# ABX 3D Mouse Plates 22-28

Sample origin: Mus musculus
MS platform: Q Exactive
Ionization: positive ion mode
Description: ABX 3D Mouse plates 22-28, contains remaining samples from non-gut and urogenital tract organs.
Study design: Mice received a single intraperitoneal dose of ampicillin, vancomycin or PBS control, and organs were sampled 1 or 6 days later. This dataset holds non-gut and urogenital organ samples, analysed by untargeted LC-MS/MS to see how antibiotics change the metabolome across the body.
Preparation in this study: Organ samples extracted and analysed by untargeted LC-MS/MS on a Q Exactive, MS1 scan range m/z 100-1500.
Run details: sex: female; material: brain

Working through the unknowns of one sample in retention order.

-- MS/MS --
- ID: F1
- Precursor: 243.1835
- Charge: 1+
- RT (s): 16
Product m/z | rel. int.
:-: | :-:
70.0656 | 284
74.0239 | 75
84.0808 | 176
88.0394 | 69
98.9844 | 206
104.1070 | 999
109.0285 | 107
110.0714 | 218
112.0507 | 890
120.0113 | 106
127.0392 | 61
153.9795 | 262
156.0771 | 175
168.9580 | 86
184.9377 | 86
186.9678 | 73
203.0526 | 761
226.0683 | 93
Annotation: By mass alone: 156.0771 C6H10N3O2+, 112.0507 C4H6N3O+, 110.0714 C5H8N3+, 104.1070 C5H14NO+, 88.0394 C3H6NO2+, 84.0808 C5H10N+, 74.0239 C2H4NO2+, 70.0656 C4H8N+. Often a marker: 110.0714 (histidine immonium), 104.1070 (choline), 84.0808 (lysine or pipecolate immonium); isomers are possible. No confident formula. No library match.

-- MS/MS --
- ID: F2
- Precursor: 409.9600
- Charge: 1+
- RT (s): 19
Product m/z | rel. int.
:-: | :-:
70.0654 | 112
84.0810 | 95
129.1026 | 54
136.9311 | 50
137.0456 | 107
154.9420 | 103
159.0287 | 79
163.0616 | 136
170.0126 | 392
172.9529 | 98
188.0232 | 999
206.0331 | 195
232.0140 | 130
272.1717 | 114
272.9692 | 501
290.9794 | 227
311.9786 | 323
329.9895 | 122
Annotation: By mass alone: 129.1026 C6H13N2O+, 84.0810 C5H10N+, 70.0654 C4H8N+. No confident formula. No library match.

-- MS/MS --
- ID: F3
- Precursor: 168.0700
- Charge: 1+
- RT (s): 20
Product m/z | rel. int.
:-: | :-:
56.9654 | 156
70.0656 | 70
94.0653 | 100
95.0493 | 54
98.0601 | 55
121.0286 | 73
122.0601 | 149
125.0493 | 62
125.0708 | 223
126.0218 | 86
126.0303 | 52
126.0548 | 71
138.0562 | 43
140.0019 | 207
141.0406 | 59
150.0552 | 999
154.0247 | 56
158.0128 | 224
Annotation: By mass alone: 94.0653 C6H8N+. No confident formula. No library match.

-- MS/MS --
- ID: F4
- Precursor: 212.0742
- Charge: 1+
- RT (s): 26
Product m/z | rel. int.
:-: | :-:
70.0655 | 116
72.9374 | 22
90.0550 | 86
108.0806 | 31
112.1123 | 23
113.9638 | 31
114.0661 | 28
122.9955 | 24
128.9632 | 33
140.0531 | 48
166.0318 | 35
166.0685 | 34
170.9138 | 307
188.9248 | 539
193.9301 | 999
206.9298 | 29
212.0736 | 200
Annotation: By mass alone: 70.0655 C4H8N+. No confident formula. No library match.

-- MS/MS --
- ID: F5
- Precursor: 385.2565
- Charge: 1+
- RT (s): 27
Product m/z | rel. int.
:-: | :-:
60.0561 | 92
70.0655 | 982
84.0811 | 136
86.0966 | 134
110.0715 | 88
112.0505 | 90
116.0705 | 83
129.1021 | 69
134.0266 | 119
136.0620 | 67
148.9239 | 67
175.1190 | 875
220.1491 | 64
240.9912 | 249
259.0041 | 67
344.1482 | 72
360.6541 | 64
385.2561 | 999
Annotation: [M+H]+ of C17H32N6O4; probably Ile-Pro-Arg, CCC(C)C(N)C(=O)N1CCCC1C(=O)NC(CCCN=C(N)N)C(=O)O or a near isomer.
Chance of each structure for C17H32N6O4 [M+H]+: 0.26 leucylprolylarginine, CC(C)CC(N)C(=O)N1CCCC1C(=O)NC(CCCN=C(N)N)C(=O)O; 0.16 Ile-Pro-Arg, CCC(C)C(N)C(=O)N1CCCC1C(=O)NC(CCCN=C(N)N)C(=O)O; 0.58 other
Annotated peaks: 385.2561 = C17H33N6O4+ precursor; 175.1190 = C6H15N4O2+; 136.0620 = C5H6N5+; 129.1021 = C6H13N2O+; 116.0705 = C5H10NO2+; 112.0505 = C4H6N3O+; 110.0715 = C5H8N3+; 86.0966 = C5H12N+; 84.0811 = C5H10N+; 70.0655 = C4H8N+

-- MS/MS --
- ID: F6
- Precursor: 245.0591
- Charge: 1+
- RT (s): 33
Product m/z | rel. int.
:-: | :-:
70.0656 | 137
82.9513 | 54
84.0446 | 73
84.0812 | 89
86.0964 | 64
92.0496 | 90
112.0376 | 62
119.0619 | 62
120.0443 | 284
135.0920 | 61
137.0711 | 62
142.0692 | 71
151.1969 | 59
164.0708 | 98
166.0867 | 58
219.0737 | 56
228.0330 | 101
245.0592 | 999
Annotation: Ion C9H13N2O4S+, likely [M+H]+ of C9H12N2O4S; structure open.
Chance of each structure for C9H12N2O4S [M+H]+: 0.15 O=C(Cc1cccnc1)NCCS(=O)(=O)O (in silico); 0.05 2-[(4-aminobenzoyl)amino]ethanesulfonic acid, Nc1ccc(C(=O)NCCS(=O)(=O)O)cc1; 0.03 Cc1ccc(C(=O)NCCS(=O)(=O)O)cn1 (in silico); 0.77 other
Annotated peaks: 245.0592 = C9H13N2O4S+ precursor; 228.0330 = C9H10NO4S+ (loss of NH3); 166.0867 = C9H12NO2+ (loss of HNO2S); 164.0708 = C9H10NO2+ (loss of H3NO2S); 142.0692 = C7H12NS+ (loss of C2HNO4); 137.0711 = C7H9N2O+ (loss of C2H4O3S); 135.0920 = C8H11N2+ (loss of CH2O4S); 120.0443 = C7H6NO+ (loss of C2H7NO3S); 92.0496 = C6H6N+ (loss of C3H7NO4S); 84.0812 = C5H10N+ (loss of C4H3NO4S); 84.0446 = C4H6NO+ (loss of C5H7NO3S); 70.0656 = C4H8N+ (loss of C5H5NO4S)

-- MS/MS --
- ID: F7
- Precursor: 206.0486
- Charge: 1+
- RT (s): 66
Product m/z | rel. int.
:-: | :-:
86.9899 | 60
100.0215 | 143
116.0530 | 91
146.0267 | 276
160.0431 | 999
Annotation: Ion C7H12NO4S+, likely [M+H]+ of C7H11NO4S; structure open.
Annotated peaks: 160.0431 = C6H10NO2S+ (loss of CH2O2); 146.0267 = C5H8NO2S+ (loss of C2H4O2); 116.0530 = C5H10NS+ (loss of C2H2O4); 100.0215 = C4H6NS+ (loss of C3H6O4); 86.9899 = C3H3OS+ (loss of C4H9NO3)

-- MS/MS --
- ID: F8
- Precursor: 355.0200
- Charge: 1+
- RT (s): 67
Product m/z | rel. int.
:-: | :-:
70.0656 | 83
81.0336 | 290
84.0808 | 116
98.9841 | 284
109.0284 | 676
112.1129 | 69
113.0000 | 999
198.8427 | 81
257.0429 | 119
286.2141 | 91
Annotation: Mass differences fit H3PO4 to 257.0429. By mass alone: 112.1129 C7H14N+, 109.0284 C6H5O2+, 84.0808 C5H10N+, 81.0336 C5H5O+, 70.0656 C4H8N+. Ranked ion formulas (unconfirmed): C8H13N4O8P2+ 0.44. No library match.
